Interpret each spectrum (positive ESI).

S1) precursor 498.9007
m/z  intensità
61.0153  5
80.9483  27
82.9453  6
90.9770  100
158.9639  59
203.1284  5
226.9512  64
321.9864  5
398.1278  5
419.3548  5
Probably not a sample metabolite as such: salt cluster ion, C7H3O10F6Na6+. Observed at 417 s.

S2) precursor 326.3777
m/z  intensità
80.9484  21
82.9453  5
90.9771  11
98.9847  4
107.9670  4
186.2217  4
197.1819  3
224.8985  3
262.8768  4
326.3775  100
Best ion formula, uncertain: C22H48N+. Observed at 379 s.

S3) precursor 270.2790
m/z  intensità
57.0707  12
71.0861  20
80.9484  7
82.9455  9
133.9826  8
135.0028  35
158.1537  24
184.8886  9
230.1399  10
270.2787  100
Composition C17H36NO+; not identified further. This scan alone may not settle the call. Observed at 396 s.

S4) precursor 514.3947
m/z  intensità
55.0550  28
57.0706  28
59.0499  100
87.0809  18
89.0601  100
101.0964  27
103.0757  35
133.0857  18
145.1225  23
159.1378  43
Best ion formula, uncertain: C25H56NO9+. Observed at 276 s.
Peaks:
- 55.0550 C4H7+
- 57.0706 C4H9+
- 59.0499 C3H7O+
- 87.0809 C5H11O+
- 89.0601 C4H9O2+
- 101.0964 C6H13O+
- 103.0757 C5H11O2+
- 133.0857 C6H13O3+
- 145.1225 C8H17O2+
- 159.1378 C9H19O2+

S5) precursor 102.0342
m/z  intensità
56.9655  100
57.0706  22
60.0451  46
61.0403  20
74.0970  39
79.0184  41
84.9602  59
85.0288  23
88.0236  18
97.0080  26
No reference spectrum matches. No confident formula. Observed at 69 s.

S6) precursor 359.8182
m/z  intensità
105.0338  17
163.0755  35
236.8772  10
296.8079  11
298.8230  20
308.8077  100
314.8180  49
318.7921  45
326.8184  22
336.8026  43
Likely inorganic or metal-containing ion. Observed at 513 s.

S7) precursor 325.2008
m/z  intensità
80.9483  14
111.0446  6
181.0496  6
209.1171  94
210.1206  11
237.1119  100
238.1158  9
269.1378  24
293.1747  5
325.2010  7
Ion C18H29O5+, likely [M+H]+ of C18H28O5; structure open. This scan alone may not settle the call. Observed at 310 s.
Peaks:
- 111.0446 C6H7O2+
- 181.0496 C9H9O4+
- 209.1171 C12H17O3+
- 237.1119 C13H17O4+ (loss of C5H12O)
- 269.1378 C14H21O5+ (loss of C4H8)
- 293.1747 C17H25O4+ (loss of CH4O)
- 325.2010 precursor

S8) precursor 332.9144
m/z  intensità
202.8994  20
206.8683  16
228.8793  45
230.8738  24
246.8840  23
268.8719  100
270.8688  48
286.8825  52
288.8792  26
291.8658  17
Likely inorganic or metal-containing ion. Observed at 491 s.

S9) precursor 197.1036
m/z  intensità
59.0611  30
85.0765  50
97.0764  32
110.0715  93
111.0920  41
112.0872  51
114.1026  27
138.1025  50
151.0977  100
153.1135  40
Best ion formula, uncertain: C8H13N4O2+. Observed at 463 s.
Peaks:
- 59.0611 C2H7N2+
- 85.0765 C4H9N2+
- 97.0764 C5H9N2+
- 110.0715 C5H8N3+ (loss of C3H5NO2)
- 111.0920 C6H11N2+ (loss of C2H2N2O2)
- 112.0872 C5H10N3+ (loss of C3H3NO2)
- 114.1026 C5H12N3+ (loss of C3HNO2)
- 138.1025 C7H12N3+ (loss of CHNO2)
- 151.0977 C7H11N4+ (loss of CH2O2)
- 153.1135 C7H13N4+ (loss of CO2)

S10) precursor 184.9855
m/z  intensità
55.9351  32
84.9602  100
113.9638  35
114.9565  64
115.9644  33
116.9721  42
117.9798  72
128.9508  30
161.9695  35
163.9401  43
Likely inorganic or metal-containing ion. Observed at 61 s.

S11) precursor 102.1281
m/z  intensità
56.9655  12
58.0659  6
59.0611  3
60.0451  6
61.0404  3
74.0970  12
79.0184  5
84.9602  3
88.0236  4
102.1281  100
Ion C6H16N+, likely [M+H]+ of C6H15N; structure open. Observed at 530 s.

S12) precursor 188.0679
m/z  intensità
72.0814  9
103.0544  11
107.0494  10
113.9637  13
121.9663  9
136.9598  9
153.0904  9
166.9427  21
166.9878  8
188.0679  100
Best ion formula, uncertain: C9H11NNaO2+. This scan alone may not settle the call. Observed at 30 s.

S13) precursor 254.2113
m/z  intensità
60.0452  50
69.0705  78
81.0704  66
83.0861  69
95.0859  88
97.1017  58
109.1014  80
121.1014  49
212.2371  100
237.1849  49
Composition C15H28NO2+; not identified further. Observed at 273 s.
Peaks:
- 69.0705 C5H9+
- 81.0704 C6H9+
- 83.0861 C6H11+
- 95.0859 C7H11+
- 97.1017 C7H13+
- 109.1014 C8H13+
- 121.1014 C9H13+
- 237.1849 C15H25O2+ (loss of NH3)

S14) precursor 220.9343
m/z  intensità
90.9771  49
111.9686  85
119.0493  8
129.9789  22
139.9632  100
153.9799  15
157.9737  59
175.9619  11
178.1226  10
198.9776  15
Likely inorganic or metal-containing ion. Observed at 509 s.

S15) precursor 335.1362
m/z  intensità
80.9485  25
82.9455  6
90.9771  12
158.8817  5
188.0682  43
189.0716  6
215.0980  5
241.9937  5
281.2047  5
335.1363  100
Best ion formula, uncertain: C18H20N2NaO3+. This scan alone may not settle the call. Observed at 166 s.

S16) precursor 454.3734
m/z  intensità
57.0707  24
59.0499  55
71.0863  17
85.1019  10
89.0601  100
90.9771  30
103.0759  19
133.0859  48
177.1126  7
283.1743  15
[M+NH4]+ of C23H48O7; a weak lead is CCCCCCCCCCCOCCOCCOCCOCCOCCOCCO or something close to it. Likely class: Organooxygen compounds. Observed at 340 s.
Peaks:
- 57.0707 C4H9+
- 59.0499 C3H7O+
- 71.0863 C5H11+
- 85.1019 C6H13+
- 89.0601 C4H9O2+
- 103.0759 C5H11O2+
- 133.0859 C6H13O3+
- 177.1126 C8H17O4+
Structure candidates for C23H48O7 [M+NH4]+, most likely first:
- CCCCCCCCCCCOCCOCCOCCOCCOCCOCCO 62%
- something else 38%

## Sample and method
Species: Homo sapiens
MS platform: Q Exactive
Sample: material: blood plasma
Dataset: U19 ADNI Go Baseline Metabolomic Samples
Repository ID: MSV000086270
